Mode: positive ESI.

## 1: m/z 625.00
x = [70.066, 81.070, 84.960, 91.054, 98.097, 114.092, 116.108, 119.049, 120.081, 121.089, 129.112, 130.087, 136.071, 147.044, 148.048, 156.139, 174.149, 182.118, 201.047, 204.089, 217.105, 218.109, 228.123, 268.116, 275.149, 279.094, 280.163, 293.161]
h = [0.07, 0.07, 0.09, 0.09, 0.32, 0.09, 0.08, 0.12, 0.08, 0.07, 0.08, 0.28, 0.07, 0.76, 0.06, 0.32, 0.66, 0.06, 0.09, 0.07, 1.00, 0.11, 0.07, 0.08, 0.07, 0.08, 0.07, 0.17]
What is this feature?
Likely inorganic or metal-containing ion. A better scan would help confirm this. Confidence 0.78. RT 2.5 min.

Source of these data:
Source given for the study: cover crops
Preparation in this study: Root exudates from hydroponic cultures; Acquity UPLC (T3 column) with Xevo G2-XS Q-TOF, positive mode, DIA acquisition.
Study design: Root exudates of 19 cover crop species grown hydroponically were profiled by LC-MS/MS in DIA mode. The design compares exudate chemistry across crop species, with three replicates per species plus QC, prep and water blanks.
Run details: material: root exudate; method: UPLC T3 column, positive mode, Q-TOF DIA; setting: hydroponic
Dataset: CoverCrop RootExudates LCMS/MS DIA
Accession: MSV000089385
